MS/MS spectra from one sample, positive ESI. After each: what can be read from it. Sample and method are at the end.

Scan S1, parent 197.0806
strong (>30%): 197.079 [precursor] 179.106 179.070 [C10H11O3+] 151.038 [C8H7O3+] 125.059 [C7H9O2+]
medium (5-30%): 187.051 169.064 161.095 153.053 [C8H9O3+] 151.074 [C9H11O2+] 137.095 137.059 [C8H9O2+] 135.116 107.085 [C8H11+]
Interpretation: The ion is C10H13O4+. A better scan would help confirm this. Confidence 0.92. RT = 23 s.
Structure candidates for C10H12O4 [M+H]+, most likely first: Cantharidin, CC12C(=O)OC(=O)C1(C)C1CCC2O1: 0.29 | 4Hydroxy3MEthoxyPhenylPropionic acid, COc1cc(CCC(=O)O)ccc1O: 0.05 | CC1=C2C(O)OC(=O)C2(C)CCC1=O: 0.03 | COc1ccc(CCC(=O)O)cc1O: 0.03 | not listed: 0.60

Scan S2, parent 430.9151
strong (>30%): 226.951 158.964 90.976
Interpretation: Probably not a sample metabolite as such: salt cluster ion, C6H6O12Na7+. Confidence 0.84. RT = 33 s

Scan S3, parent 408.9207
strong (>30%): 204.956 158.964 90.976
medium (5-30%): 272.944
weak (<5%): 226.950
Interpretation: Reads as inorganic or metal-containing ion. Confidence 0.80. RT = 34 s

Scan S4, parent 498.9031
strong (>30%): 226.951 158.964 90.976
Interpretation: Probably not a sample metabolite as such: salt cluster ion, C7H3O10F6Na6+. Confidence 0.96. RT = 34 s

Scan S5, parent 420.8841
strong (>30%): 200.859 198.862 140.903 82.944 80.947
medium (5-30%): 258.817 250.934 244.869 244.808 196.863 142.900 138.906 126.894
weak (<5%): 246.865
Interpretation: Reads as inorganic or metal-containing ion. Confidence 0.80. RT = 35 s

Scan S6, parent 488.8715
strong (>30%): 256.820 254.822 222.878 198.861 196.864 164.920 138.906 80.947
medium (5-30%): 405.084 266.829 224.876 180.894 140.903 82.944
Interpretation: Reads as inorganic or metal-containing ion. Confidence 0.80. RT = 36 s

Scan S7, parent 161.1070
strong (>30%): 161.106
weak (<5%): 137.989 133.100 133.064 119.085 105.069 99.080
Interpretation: Tentative composition C10H13N2+. RT = 40 s

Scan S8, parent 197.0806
strong (>30%): 197.081 [precursor] 179.106 179.070 [C10H11O3+] 151.039 [C8H7O3+] 125.059 [C7H9O2+]
medium (5-30%): 161.095 155.070 [C8H11O3+] 153.054 [C8H9O3+] 151.075 [C9H11O2+] 144.997 137.097 137.059 [C8H9O2+] 135.116 73.028 [C3H5O2+]
Interpretation: Likely formula C10H12O4 ([M+H]+, ion C10H13O4+). Confidence 0.89. RT = 45 s

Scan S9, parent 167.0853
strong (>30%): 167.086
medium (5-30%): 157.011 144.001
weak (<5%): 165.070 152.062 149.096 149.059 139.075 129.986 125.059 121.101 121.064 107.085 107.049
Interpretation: Tentative composition C13H11+. Possibly formed in the source. RT = 45 s

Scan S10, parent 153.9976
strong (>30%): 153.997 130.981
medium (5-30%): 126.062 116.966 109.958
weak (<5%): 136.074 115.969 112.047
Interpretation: Reads as inorganic or metal-containing ion. Confidence 0.80. RT = 47 s

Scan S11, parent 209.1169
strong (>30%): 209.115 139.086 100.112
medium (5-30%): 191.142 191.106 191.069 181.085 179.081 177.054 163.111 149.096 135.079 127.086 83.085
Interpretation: Tentative composition C12H17O3+. RT = 49 s

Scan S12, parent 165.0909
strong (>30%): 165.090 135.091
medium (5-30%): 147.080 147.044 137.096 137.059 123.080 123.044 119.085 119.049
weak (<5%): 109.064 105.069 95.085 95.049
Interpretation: The ion is C10H13O2+. RT = 50 s

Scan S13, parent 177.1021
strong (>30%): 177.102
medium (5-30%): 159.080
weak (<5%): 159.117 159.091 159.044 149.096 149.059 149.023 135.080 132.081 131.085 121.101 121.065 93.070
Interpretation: Tentative composition C10H13N2O+. RT = 51 s

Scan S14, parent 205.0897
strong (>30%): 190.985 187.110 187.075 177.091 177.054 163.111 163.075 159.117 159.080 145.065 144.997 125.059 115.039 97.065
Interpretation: Probably not a sample metabolite as such: calcium adduct ion, CaC11H17O+. Confidence 0.56. RT = 51 s

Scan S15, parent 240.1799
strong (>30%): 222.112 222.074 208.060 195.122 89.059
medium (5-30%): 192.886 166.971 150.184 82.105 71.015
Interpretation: The ion is C10H26NO5+. A better scan would help confirm this. RT = 54 s

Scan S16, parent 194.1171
strong (>30%): 194.117 [precursor]
medium (5-30%): 149.060 [C9H9O2+] 135.043 [C8H7O2+] 72.080 [C4H10N+]
weak (<5%): 189.000 188.923 176.106 [C11H14NO+] 176.070 176.034 170.996 170.973 148.075 [C9H10NO+] 131.973 112.075 [C6H10NO+]
Interpretation: Likely formula C11H15NO2 ([M+H]+, ion C11H16NO2+). Confidence 0.73. RT = 55 s

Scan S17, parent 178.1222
strong (>30%): 178.122 [precursor]
medium (5-30%): 119.085 [C9H11+] 119.049 [C8H7O+]
weak (<5%): 172.919 160.074 150.091 [C9H12NO+] 150.053 134.861 117.851 114.969 111.867 91.054 [C7H7+]
Interpretation: Likely formula C11H15NO ([M+H]+, ion C11H16NO+). Confidence 0.76. RT = 62 s.
Structure candidates for C11H15NO [M+H]+, most likely first: CC(=O)NC(C)Cc1ccccc1: 0.10 | Mephedrone, CNC(C)C(=O)c1ccc(C)cc1: 0.04 | not listed: 0.86

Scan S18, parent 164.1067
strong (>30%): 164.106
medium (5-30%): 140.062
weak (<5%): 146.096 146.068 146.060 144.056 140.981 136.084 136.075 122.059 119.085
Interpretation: Likely formula C10H13NO ([M+H]+, ion C10H14NO+). RT = 63 s

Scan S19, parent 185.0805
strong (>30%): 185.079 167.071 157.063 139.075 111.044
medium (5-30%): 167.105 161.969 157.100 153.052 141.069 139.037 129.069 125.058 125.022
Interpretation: The ion is C9H13O4+. A better scan would help confirm this. RT = 65 s

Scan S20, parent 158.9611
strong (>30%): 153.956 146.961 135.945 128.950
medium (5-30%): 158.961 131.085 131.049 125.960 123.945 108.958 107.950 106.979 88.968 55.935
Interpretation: Reads as inorganic or metal-containing ion. Confidence 0.80. RT = 69 s

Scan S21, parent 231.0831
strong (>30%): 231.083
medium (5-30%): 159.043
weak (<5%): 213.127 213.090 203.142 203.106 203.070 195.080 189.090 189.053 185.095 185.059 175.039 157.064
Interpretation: Probably not a sample metabolite as such: calcium adduct ion, CaC8H19N2OS+. Confidence 0.51. RT = 76 s

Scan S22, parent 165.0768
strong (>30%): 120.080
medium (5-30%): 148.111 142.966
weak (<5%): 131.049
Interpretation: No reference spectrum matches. No formula scored well. Small ions: 120.080 C8H10N+. Possible markers: 120.080 (phenylalanine immonium). RT = 78 s

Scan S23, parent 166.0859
strong (>30%): 166.086 [precursor] 148.112 120.080 [C8H10N+ phenylalanine immonium]
medium (5-30%): 142.966
weak (<5%): 131.049 [C9H7O+]
Interpretation: [M+H]+ of C9H11NO2, probably Phenylalanine, NC(Cc1ccccc1)C(=O)O. Confidence 0.82. RT = 80 s.
Structure candidates for C9H11NO2 [M+H]+, most likely first: Phenylalanine, NC(Cc1ccccc1)C(=O)O: 0.82 | not listed: 0.18

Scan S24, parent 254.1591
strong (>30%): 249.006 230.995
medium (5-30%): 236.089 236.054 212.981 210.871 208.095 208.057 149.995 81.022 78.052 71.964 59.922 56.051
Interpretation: The ion is C10H24NO6+. A better scan would help confirm this. RT = 80 s

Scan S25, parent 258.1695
strong (>30%): 258.170 [precursor] 88.075 [C4H10NO+]
medium (5-30%): 220.031
weak (<5%): 240.158 [C13H22NO3+] 234.990 219.028 70.065
Interpretation: Tentative composition C13H24NO4+. Another ion of the same compound would help confirm this. Confidence 0.67. RT = 85 s

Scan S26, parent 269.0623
strong (>30%): 269.061 [precursor]
medium (5-30%): 251.051 [C10H12NaO6+]
weak (<5%): 227.143 225.072 [C9H14NaO5+] 223.110 209.041 [C8H10NaO5+] 207.063 195.064 [C10H11O4+] 177.171 53.064
Interpretation: Tentative composition C10H14NaO7+. Confidence 0.88. RT = 87 s

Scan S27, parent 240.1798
strong (>30%): 195.122 [C8H19O5+]
medium (5-30%): 222.148 222.112 222.075 217.015 194.117 177.112 [C8H17O4+] 151.096 [C6H15O4+] 133.085 89.059 [C4H9O2+]
weak (<5%): 208.134 121.833 78.991 59.037
Interpretation: Tentatively 3,6,9,12-Tetraoxatetradecan-1-ol, CCOCCOCCOCCOCCO (C10H22O5, [M+NH4]+). Confidence 0.58. RT = 92 s.
Structure candidates for C10H22O5 [M+NH4]+, most likely first: 3,6,9,12-Tetraoxatetradecan-1-ol, CCOCCOCCOCCOCCO: 0.58 | not listed: 0.42

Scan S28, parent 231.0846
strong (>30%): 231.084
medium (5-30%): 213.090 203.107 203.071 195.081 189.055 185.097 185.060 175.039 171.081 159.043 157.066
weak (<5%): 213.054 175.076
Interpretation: Probably not a sample metabolite as such: calcium adduct ion, CaC8H19N2OS+. Confidence 0.51. RT = 102 s

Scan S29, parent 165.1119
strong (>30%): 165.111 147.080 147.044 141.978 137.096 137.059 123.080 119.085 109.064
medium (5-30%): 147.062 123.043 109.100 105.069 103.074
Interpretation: The ion is C7H17O4+. A better scan would help confirm this. RT = 105 s

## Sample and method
Source given for the study: environmental samples
Mass spectrometer: LTQ Orbitrap Elite
Material: sea spray aerosol on filter
Project: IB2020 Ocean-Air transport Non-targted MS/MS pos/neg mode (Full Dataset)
